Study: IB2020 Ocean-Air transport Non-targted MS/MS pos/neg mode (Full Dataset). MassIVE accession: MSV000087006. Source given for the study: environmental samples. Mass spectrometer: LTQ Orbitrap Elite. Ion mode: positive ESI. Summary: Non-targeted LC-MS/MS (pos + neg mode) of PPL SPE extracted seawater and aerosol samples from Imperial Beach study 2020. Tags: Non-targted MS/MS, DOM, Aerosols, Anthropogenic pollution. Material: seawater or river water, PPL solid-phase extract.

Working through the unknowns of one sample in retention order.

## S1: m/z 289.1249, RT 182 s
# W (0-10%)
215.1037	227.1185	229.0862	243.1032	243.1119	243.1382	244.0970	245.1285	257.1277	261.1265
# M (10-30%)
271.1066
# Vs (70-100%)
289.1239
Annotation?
Composition C11H22NaO7+; not identified further. This ion alone may not settle the call.

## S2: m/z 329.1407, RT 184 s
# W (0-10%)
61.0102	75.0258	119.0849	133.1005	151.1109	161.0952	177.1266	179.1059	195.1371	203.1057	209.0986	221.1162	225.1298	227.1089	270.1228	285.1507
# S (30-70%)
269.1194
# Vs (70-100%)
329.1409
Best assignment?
Precursor loses CO2 to 285.1507, C2H4O2 to 269.1194. Tentative formulas, best first: C16H25O5S+ (96% of fragment height). Top candidate: [M+H]+ of C16H24O5S. Under C16H25O5S+: assigned ions: 269.1194 C14H21O3S+, 227.1089 C12H19O2S+, 221.1162 C13H17O3+, 179.1059 C11H15O2+.

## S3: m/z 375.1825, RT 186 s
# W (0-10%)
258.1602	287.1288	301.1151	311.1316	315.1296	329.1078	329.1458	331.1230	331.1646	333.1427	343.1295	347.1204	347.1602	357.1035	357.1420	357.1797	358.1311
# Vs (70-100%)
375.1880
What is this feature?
No confident match or formula.

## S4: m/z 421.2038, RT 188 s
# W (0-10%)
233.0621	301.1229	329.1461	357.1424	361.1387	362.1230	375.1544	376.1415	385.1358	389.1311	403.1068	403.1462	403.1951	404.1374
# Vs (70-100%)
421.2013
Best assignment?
Tentative composition C17H34NaO10+. This ion alone may not settle the call.

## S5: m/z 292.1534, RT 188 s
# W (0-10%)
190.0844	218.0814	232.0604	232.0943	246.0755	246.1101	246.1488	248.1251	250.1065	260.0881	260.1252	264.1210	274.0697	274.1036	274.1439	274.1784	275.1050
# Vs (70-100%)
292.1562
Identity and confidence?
Precursor loses C2H4 to 264.1210, CH4O to 260.1252, C3H6 to 250.1065, C2H6O to 246.1101.

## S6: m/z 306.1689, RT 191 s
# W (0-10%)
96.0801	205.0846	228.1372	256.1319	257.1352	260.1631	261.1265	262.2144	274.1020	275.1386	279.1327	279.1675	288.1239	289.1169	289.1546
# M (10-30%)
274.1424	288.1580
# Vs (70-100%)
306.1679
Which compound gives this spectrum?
Precursor loses H2O to 288.1580, CH4O to 274.1424, CH2O2 to 260.1631. Fragment formulas: 288.1580 C17H22NO3+, 274.1424 C16H20NO3+, 260.1631 C16H22NO2+, 256.1319 C16H18NO2+, 228.1372 C15H18NO+, 96.0801 C6H10N+. Ion C17H24NO4+, likely [M+H]+ of C17H23NO4; structure open.
Candidates for C17H23NO4 [M+H]+, with the chance of each: 0.22 COC1CC=C2CCN3CCCC4(O)COC(=O)C=C4C23C1 | 0.08 COC1CC=C2CCN3CCCC4(CO)OC(=O)C=C4C23C1 | 0.70 none of these

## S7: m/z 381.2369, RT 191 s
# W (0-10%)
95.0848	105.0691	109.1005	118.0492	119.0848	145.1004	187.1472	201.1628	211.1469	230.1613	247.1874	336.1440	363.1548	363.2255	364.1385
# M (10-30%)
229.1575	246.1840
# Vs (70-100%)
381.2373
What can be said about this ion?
Tentative formulas, best first: C20H33N2O5+ (69% of fragment height). Top candidate: [M+H]+ of C20H32N2O5. Under C20H33N2O5+: peaks explained: 246.1840 C16H24NO+, 229.1575 C16H21O+.

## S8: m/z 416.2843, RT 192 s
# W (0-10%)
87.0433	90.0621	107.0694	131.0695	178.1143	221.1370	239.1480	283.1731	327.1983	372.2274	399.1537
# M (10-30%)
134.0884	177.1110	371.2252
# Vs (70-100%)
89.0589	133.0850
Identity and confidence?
Precursor loses C2H7N to 371.2252. Ion C18H42NO9+, likely [M+NH4]+ of C18H38O9; structure open. Likely class: Organooxygen compounds.
Candidates for C18H38O9 [M+NH4]+, with the chance of each: 0.41 3,6,9,12,15,18,21,24-octaoxahexacosan-1-ol, CCOCCOCCOCCOCCOCCOCCOCCOCCO | 0.59 none of these

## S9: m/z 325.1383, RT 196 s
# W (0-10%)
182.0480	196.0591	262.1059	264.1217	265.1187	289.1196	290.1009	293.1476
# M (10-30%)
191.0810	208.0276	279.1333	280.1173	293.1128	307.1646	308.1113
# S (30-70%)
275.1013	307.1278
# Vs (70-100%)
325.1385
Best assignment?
Precursor loses NH3 to 308.1113, H2O to 307.1278, H2O + NH3 to 290.1009. Fragments: 308.1113 C15H18NO6+, 307.1278 C15H19N2O5+, 275.1013 C14H15N2O4+, 191.0810 C10H11N2O2+. Ion C15H21N2O6+, likely [M+H]+ of C15H20N2O6; structure open.

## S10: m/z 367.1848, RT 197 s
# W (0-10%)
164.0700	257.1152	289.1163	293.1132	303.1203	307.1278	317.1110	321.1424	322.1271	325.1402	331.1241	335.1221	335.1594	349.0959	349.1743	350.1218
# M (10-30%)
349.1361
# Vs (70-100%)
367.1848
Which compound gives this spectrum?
Precursor loses C2H6O to 321.1424. Fragments: 349.1743 C21H26NaO3+, 335.1594 C20H24NaO3+, 307.1278 C18H20NaO3+. Tentative composition C21H28NaO4+.

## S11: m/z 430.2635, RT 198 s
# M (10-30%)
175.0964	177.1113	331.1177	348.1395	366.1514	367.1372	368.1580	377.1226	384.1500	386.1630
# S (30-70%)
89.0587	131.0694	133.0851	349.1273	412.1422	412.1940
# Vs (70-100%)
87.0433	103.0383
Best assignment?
Assigned ions: 133.0851 C6H13O3+, 103.0383 C4H7O3+, 89.0587 C4H9O2+, 87.0433 C4H7O2+. Ion C18H40NO10+, likely [M+NH4]+ of C18H36O10; structure open.

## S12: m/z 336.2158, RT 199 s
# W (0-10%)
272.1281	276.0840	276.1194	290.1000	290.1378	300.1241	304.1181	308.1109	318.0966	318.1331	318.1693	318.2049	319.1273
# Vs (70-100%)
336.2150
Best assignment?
Probably not a sample metabolite as such: calcium adduct ion, CaC13H34N3O4+.

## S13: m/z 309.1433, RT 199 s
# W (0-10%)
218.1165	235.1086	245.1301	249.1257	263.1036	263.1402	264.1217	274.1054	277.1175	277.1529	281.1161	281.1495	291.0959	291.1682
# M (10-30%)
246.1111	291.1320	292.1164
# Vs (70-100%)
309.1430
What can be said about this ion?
Precursor loses NH3 to 292.1164, H2O to 291.1320, H2O + NH3 to 274.1054, CH3NO to 264.1217. Fragments: 292.1164 C15H18NO5+, 291.1320 C15H19N2O4+, 277.1175 C14H17N2O4+, 264.1217 C14H18NO4+, 246.1111 C14H16NO3+, 218.1165 C13H16NO2+. Ion C15H21N2O5+, likely [M+H]+ of C15H20N2O5; structure open.
Candidates for C15H20N2O5 [M+H]+, with the chance of each: 0.12 NC(Cc1ccccc1)C(=O)NC(CCCC(=O)O)C(=O)O (in silico) | 0.88 none of these

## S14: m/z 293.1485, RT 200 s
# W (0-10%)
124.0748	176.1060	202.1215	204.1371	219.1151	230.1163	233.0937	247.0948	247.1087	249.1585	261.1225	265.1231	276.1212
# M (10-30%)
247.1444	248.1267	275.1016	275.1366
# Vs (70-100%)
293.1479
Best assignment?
Precursor loses NH3 to 276.1212, H2O to 275.1366, CO2 to 249.1585, CH3NO to 248.1267. Main product ions: 275.1366 C15H19N2O3+, 248.1267 C14H18NO3+, 204.1371 C13H18NO+. Ion C15H21N2O4+, likely [M+H]+ of C15H20N2O4; structure open.
Candidates for C15H20N2O4 [M+H]+, with the chance of each: 0.10 Epiderstatin, CC1CC(C)C(O)=NC1=CC(=O)CC1CC(=O)N=C(O)C1 | 0.06 Bripiodionen, CC(C)C1OC(=C2C(=O)C(CC(N)=O)N=C2O)C=CC1C | 0.84 none of these

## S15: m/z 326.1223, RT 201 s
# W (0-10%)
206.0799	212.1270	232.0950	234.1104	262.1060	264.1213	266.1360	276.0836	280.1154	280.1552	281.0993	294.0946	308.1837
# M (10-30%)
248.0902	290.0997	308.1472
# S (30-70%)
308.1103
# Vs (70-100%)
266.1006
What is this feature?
Precursor loses H2O to 308.1103, 2 H2O to 290.0997, C2H4O2 to 266.1006. Fragments: 308.1103 C15H18NO6+, 266.1006 C13H16NO5+. [M+H]+ of C15H19NO7; a weak lead is O=C(O)CCCC(NC(Cc1ccc(O)cc1)C(=O)O)C(=O)O or something close to it.
Candidates for C15H19NO7 [M+H]+, with the chance of each: 0.27 O=C(O)CCCC(NC(Cc1ccc(O)cc1)C(=O)O)C(=O)O | 0.18 CC(=O)OC(C)C(NC(Cc1ccc(O)cc1)C(=O)O)C(=O)O | 0.55 none of these

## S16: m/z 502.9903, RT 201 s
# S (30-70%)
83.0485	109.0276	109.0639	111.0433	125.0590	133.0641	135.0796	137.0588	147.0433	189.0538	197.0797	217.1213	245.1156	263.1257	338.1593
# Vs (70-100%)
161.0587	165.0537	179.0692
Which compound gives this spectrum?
Small ions: 135.0796 C9H11O+, 125.0590 C7H9O2+, 111.0433 C6H7O2+, 109.0639 C7H9O+, 109.0276 C6H5O2+, 83.0485 C5H7O+.

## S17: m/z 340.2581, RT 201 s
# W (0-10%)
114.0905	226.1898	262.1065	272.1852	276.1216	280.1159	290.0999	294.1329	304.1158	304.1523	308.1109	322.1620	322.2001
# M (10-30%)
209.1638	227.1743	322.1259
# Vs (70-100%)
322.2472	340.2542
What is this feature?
Precursor loses H2O to 322.2472. Tentative formulas, best first: C18H34N3O3+ (41% of fragment height). Top candidate: [M+H]+ of C18H33N3O3. Under C18H34N3O3+: peaks explained: 322.2472 C18H32N3O2+, 227.1743 C12H23N2O2+, 209.1638 C12H21N2O+.

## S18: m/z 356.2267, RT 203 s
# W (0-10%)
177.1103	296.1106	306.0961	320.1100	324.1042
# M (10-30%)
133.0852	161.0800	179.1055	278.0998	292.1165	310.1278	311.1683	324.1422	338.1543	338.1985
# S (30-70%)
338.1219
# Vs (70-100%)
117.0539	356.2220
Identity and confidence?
Precursor loses C2H7N to 311.1683. Small ions: 133.0852 C6H13O3+, 117.0539 C5H9O3+.

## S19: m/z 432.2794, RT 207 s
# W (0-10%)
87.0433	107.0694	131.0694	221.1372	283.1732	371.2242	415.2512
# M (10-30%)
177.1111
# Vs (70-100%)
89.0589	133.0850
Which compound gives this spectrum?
Fragments: 133.0850 C6H13O3+, 89.0589 C4H9O2+. [M+NH4]+ of C18H38O10, probably Nonaethylene glycol, OCCOCCOCCOCCOCCOCCOCCOCCOCCO. Likely class: Organooxygen compounds.
Candidates for C18H38O10 [M+NH4]+, with the chance of each: 0.88 Nonaethylene glycol, OCCOCCOCCOCCOCCOCCOCCOCCOCCO | 0.12 none of these

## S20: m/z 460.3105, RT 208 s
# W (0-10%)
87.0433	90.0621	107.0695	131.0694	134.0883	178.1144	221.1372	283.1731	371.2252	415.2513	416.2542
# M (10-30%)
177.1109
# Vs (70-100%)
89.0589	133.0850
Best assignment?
Fragment formulas: 177.1109 C8H17O4+, 133.0850 C6H13O3+, 89.0589 C4H9O2+. Tentatively PEG-10EO, CCOCCOCCOCCOCCOCCOCCOCCOCCOCCO (C20H42O10, [M+NH4]+). Likely class: Organooxygen compounds.
Candidates for C20H42O10 [M+NH4]+, with the chance of each: 0.55 PEG-10EO, CCOCCOCCOCCOCCOCCOCCOCCOCCOCCO | 0.45 none of these

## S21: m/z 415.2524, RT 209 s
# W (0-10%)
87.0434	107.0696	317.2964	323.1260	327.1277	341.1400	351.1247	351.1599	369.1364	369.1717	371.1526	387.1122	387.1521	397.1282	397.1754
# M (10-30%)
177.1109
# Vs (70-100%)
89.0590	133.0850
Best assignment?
[M+H]+ of C18H38O10, probably Nonaethylene glycol, OCCOCCOCCOCCOCCOCCOCCOCCOCCO. Likely class: Organooxygen compounds. This scan alone may not settle the call.
Candidates for C18H38O10 [M+H]+, with the chance of each: 0.90 Nonaethylene glycol, OCCOCCOCCOCCOCCOCCOCCOCCOCCO | 0.10 none of these

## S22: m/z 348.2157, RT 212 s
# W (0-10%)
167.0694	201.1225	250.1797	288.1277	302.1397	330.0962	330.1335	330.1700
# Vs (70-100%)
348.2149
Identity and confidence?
Composition C20H30NO4+; not identified further. This scan alone may not settle the call.

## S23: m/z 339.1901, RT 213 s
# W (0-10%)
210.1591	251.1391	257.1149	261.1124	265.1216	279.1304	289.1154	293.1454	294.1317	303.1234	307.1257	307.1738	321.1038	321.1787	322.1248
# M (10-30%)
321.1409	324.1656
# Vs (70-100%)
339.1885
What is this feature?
Precursor loses H2O to 321.1787, C2H7N to 294.1317.

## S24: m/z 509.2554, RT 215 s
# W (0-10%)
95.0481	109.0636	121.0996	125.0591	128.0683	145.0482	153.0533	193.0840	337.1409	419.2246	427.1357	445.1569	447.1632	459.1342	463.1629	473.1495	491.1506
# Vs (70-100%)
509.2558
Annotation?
Tentative composition C21H42NaO12+. This ion alone may not settle the call.

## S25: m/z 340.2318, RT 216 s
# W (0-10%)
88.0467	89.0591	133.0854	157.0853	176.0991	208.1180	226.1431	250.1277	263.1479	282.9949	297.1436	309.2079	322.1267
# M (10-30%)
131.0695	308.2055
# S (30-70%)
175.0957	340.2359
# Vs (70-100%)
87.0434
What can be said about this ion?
Precursor loses CH4O to 308.2055. Tentative formulas, best first: C15H34NO7+ (65% of fragment height). Under C15H34NO7+: peaks explained: 308.2055 C14H30NO6+, 263.1479 C12H23O6+, 175.0957 C8H15O4+, 157.0853 C8H13O3+, 131.0695 C6H11O3+, 87.0434 C4H7O2+.
